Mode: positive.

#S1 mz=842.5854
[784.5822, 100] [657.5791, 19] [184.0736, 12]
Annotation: Ion formula probably C46H85NO10P+. Class: Glycerophospholipids. tR 394 s.
Peak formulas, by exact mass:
  m/z 184.0736 C5H15NO4P+
  m/z 784.5822 C44H83NO8P+ loss of C2H2O2

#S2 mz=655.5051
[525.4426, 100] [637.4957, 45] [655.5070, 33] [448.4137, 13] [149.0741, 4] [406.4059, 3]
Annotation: Ion formula probably C37H71N2O5S+. tR 395 s.
Peak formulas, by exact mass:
  m/z 448.4137 C29H54NO2+
  m/z 637.4957 C37H69N2O4S+ loss of H2O
  m/z 655.5070 C37H71N2O5S+ precursor

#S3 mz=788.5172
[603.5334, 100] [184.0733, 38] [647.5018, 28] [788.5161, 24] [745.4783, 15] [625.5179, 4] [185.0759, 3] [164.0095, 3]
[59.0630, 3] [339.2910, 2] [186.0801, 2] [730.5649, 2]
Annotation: Ion formula probably C43H76NNaO8P+. tR 397 s.
Peak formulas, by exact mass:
  m/z 647.5018 C41H68NaO4+
  m/z 745.4783 C41H71NaO8P+ loss of C2H5N
  m/z 788.5161 C43H76NNaO8P+ precursor

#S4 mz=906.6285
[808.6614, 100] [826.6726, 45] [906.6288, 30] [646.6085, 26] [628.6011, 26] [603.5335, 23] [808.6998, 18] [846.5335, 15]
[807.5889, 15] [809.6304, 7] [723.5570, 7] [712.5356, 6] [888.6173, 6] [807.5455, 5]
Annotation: Composition C48H92NO12S+; not identified further. tR 400 s.

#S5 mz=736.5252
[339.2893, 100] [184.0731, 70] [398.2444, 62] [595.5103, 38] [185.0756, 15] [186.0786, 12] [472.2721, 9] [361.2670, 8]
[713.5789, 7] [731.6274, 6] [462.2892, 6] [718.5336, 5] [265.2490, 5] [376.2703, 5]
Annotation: Ion formula probably C42H75NO7P+. tR 401 s.
Peak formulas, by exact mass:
  m/z 184.0731 C5H15NO4P+
  m/z 339.2893 C21H39O3+
  m/z 595.5103 C40H67O3+

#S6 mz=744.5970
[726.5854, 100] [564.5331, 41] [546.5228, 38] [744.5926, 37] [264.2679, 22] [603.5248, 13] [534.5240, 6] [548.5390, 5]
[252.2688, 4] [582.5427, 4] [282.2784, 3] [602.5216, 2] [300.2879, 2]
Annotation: A weak lead: HexCer 36:1;O3, C42H81NO9, [M+H]+. tR 401 s.
Peak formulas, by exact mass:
  m/z 252.2688 C17H34N+
  m/z 264.2679 C18H34N+
  m/z 534.5240 C35H68NO2+
  m/z 546.5228 C36H68NO2+
  m/z 548.5390 C36H70NO2+
  m/z 564.5331 C36H70NO3+
  m/z 603.5248 C35H71O7+
  m/z 726.5854 C42H80NO8+ loss of H2O
  m/z 744.5926 C42H82NO9+ precursor

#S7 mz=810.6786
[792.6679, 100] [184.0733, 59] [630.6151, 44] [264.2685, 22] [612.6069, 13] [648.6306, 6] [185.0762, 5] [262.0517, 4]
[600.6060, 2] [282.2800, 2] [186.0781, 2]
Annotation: Precursor loses H2O to 792.6679, C6H12O6 to 630.6151. tR 403 s.

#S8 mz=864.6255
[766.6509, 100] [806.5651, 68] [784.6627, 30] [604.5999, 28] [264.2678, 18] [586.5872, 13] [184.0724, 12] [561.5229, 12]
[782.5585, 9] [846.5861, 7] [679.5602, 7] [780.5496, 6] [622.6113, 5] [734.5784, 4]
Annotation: Composition C46H90NO11S+; not identified further. Class: Sphingolipids. tR 407 s.
Peak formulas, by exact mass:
  m/z 184.0724 C9H12O4+•
  m/z 264.2678 C18H34N+
  m/z 561.5229 C37H69O3+
  m/z 622.6113 C40H80NO3+
  m/z 780.5496 C44H78NO8S+ loss of C2H12O3
  m/z 782.5585 C44H80NO8S+ loss of C2H10O3
  m/z 784.6627 C46H90NO8+ loss of SO3

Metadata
Organism: Mus musculus
Sample: genotype: wild type; treatment: control diet; material: sciatic nerve; method: QTOF positive mode; time: 36 weeks of age; strain: BL6 (C57BL/6J)
Title: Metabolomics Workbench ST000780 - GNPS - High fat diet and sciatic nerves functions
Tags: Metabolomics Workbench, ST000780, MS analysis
